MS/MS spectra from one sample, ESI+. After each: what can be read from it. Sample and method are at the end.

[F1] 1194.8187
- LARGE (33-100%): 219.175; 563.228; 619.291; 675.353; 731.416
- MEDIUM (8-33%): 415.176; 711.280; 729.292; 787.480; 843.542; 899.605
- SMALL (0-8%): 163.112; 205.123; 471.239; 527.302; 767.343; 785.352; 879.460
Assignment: Ion formula probably C73H112NO12+. Elutes at 1142 s.
Peak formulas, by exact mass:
  899.605 C56H83O9+
  843.542 C52H75O9+
  787.480 C48H67O9+
  731.416 C44H59O9+
  729.292 C41H45O12+
  675.353 C40H51O9+
  471.239 C27H35O7+
  415.176 C23H27O7+
  219.175 C15H23O+
  205.123 C13H17O2+

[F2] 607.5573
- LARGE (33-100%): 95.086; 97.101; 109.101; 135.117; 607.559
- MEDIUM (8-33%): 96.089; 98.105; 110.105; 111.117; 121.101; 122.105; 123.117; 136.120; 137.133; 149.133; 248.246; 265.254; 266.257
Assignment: Ion formula probably C39H73O4+. What was isolated is the M+2 isotope of that ion. Elutes at 1142 s.

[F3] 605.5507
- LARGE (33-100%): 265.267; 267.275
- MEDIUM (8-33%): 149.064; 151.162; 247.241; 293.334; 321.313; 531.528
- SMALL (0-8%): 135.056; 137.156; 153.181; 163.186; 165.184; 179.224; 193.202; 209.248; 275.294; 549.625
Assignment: Ion formula probably C39H73O4+. A better scan would help confirm this. Much of the strong signal is not assigned to this ion. Elutes at 1149 s.

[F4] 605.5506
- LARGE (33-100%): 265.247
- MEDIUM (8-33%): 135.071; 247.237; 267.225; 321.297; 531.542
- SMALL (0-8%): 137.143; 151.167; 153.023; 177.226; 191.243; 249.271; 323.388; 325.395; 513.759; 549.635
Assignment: Ion formula probably C39H73O4+. A better scan would help confirm this. Much of the strong signal is not assigned to this ion. Elutes at 1139 s.

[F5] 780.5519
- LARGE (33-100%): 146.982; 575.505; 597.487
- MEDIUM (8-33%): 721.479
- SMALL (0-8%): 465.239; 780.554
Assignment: Ion C42H80NNaO8P+, likely [M+Na]+ of C42H80NO8P; structure open. Elutes at 1146 s.
Peak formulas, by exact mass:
  780.554 precursor
  721.479 C39H71NaO8P+ (C3H9N lost)
  575.505 C37H67O4+
  146.982 C2H5NaO4P+

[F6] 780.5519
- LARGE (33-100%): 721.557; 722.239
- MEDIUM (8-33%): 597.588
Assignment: Ion formula probably C42H80NNaO8P+. A better scan would help confirm this. Elutes at 1147 s.

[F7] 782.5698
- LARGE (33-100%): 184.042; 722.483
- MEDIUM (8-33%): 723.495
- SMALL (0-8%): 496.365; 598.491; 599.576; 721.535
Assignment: Ion formula probably C44H81NO8P+. Much of the strong signal is not assigned to this ion. Elutes at 1136 s.

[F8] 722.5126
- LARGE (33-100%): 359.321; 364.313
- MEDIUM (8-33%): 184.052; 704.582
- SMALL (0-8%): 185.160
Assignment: The ion is C41H73NO7P+. Class: Glycerophospholipids. A better scan would help confirm this. Elutes at 1140 s.

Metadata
Sample origin: Homo sapiens
MS platform: LTQ Orbitrap Velos
Sample metadata: time: 48 h; material: cells; treatment: viral protein orf7b plasmid; strain: HEK293T
Data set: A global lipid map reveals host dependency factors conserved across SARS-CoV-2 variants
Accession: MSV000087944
